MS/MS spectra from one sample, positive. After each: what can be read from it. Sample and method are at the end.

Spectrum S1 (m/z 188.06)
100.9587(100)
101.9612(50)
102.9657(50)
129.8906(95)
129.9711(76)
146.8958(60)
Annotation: Reads as inorganic or metal-containing ion. RT 14.5 min.

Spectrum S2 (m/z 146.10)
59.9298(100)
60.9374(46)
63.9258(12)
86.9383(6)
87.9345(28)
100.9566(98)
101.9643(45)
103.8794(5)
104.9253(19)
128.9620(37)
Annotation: Reads as inorganic or metal-containing ion. RT 14.5 min.

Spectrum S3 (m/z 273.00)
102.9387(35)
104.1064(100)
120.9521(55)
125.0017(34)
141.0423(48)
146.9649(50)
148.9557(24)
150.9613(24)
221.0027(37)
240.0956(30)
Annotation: Reads as inorganic or metal-containing ion. A better scan would help confirm this. RT 14.6 min.

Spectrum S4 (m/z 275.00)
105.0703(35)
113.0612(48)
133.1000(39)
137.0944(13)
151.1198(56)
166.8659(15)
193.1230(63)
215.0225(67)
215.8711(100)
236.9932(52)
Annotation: Reads as inorganic or metal-containing ion. A better scan would help confirm this. RT 14.5 min.

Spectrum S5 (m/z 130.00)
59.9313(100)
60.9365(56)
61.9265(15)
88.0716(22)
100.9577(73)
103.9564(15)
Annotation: Reads as inorganic or metal-containing ion. RT 14.5 min.

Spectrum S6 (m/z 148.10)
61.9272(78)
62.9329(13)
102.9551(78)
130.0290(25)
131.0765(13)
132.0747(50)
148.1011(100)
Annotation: Reads as inorganic or metal-containing ion. A better scan would help confirm this. RT 14.5 min.

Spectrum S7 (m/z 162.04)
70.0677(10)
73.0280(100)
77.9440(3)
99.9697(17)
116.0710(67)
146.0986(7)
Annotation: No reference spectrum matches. Formula: undetermined. Low-mass fragments fit 73.0280 C3H5O2+. RT 14.6 min.

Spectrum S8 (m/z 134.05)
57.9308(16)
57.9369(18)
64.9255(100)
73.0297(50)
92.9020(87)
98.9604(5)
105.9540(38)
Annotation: Reads as inorganic or metal-containing ion. RT 14.6 min.

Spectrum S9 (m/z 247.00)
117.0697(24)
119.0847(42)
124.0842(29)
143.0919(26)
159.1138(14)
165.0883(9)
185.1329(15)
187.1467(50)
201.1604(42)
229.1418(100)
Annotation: Reads as inorganic or metal-containing ion. A better scan would help confirm this. RT 14.5 min.

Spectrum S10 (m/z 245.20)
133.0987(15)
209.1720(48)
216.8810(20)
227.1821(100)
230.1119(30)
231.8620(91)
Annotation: Reads as inorganic or metal-containing ion. A better scan would help confirm this. RT 14.5 min.

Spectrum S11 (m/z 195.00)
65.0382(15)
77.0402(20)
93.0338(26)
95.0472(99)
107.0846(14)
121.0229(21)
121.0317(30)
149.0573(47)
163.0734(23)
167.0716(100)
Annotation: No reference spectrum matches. Formula: undetermined. RT 14.5 min.

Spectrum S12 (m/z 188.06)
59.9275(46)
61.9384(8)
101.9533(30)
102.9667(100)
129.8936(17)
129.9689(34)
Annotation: Reads as inorganic or metal-containing ion. A better scan would help confirm this. RT 14.6 min.

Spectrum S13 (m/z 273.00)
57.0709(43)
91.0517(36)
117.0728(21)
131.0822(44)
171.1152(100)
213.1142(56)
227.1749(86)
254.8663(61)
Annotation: Reads as inorganic or metal-containing ion. A better scan would help confirm this. RT 14.5 min.

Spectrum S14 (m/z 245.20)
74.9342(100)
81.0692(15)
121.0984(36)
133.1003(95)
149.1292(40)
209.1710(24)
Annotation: Reads as inorganic or metal-containing ion. A better scan would help confirm this. RT 14.5 min.

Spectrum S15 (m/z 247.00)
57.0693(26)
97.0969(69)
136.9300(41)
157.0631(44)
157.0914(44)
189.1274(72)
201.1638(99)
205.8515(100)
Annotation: Reads as inorganic or metal-containing ion. A better scan would help confirm this. RT 14.5 min.

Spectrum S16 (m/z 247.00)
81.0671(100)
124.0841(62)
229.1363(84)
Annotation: Reads as inorganic or metal-containing ion. A better scan would help confirm this. RT 14.6 min.

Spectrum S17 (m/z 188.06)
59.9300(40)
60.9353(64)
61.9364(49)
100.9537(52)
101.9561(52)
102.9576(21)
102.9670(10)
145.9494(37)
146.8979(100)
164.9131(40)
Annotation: Reads as inorganic or metal-containing ion. RT 14.6 min.

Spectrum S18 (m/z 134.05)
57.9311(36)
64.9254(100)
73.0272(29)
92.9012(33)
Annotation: Reads as inorganic or metal-containing ion. RT 14.6 min.

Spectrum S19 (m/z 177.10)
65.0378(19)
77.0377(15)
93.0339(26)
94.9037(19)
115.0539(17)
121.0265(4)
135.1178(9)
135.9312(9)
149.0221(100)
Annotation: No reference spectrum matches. Formula: undetermined. Low-mass fragments fit 115.0539 C9H7+. RT 14.6 min.

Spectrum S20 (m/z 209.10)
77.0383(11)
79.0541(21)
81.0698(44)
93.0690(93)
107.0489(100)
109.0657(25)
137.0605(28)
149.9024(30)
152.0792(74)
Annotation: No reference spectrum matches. Formula: undetermined. Low-mass fragments fit 107.0489 C7H7O+, 81.0698 C6H9+, 79.0541 C6H7+, 77.0383 C6H5+. RT 14.5 min.

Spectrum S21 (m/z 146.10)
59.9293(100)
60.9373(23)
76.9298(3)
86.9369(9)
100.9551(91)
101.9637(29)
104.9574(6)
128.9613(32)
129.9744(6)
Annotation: Reads as inorganic or metal-containing ion. RT 14.6 min.

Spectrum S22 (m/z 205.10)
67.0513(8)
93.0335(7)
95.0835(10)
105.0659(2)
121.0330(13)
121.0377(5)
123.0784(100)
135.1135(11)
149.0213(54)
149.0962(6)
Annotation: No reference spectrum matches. Formula: undetermined. RT 14.6 min.

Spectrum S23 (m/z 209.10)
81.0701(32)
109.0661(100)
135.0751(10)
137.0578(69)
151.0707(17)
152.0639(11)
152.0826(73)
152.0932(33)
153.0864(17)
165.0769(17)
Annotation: Reads as inorganic or metal-containing ion. A better scan would help confirm this. RT 14.6 min.

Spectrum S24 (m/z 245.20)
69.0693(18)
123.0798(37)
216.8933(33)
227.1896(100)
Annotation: Reads as inorganic or metal-containing ion. A better scan would help confirm this. RT 14.6 min.

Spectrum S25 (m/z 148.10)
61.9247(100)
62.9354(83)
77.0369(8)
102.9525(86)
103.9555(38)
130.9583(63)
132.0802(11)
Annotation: Reads as inorganic or metal-containing ion. RT 14.6 min.

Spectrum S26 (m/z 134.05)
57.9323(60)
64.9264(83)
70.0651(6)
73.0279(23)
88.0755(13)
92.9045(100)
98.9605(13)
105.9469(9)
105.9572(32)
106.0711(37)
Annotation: Reads as inorganic or metal-containing ion. RT 14.5 min.

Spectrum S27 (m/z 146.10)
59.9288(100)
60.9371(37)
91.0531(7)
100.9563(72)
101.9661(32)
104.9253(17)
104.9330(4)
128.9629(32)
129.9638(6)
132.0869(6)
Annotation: Reads as inorganic or metal-containing ion. RT 14.5 min.

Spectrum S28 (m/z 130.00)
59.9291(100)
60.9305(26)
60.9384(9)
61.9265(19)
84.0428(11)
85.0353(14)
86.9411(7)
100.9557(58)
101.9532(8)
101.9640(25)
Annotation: Reads as inorganic or metal-containing ion. RT 14.6 min.

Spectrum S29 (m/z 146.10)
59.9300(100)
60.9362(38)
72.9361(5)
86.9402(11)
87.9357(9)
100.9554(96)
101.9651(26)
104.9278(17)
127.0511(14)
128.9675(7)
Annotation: Reads as inorganic or metal-containing ion. RT 14.6 min.

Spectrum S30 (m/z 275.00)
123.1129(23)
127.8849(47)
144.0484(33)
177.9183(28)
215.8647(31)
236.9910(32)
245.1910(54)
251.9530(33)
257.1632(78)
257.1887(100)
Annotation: Reads as inorganic or metal-containing ion. A better scan would help confirm this. RT 14.5 min.

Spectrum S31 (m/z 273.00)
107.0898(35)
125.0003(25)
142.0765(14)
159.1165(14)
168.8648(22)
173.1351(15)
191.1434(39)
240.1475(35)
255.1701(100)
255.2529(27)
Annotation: Reads as inorganic or metal-containing ion. A better scan would help confirm this. RT 14.5 min.

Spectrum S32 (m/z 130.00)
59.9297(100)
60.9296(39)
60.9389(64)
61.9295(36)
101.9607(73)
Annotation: Reads as inorganic or metal-containing ion. RT 14.5 min.

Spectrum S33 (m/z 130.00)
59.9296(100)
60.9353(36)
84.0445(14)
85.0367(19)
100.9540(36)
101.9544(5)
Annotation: Reads as inorganic or metal-containing ion. RT 14.6 min.

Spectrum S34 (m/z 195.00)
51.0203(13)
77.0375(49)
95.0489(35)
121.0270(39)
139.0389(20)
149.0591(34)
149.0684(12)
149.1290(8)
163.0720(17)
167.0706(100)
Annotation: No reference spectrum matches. Formula: undetermined. RT 14.6 min.

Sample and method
Source: Mus musculus
Mass spectrometer: ABI Sciex 5600 TripleTOF
Sample metadata: material: serum; genotype: Ahr heterozygous (Ahr+/-); treatment: none (chow diet); chromatography: Reversed phase; ACQUITY UPLC BEH C18 (100 x 2.1mm,1.7um)
Project: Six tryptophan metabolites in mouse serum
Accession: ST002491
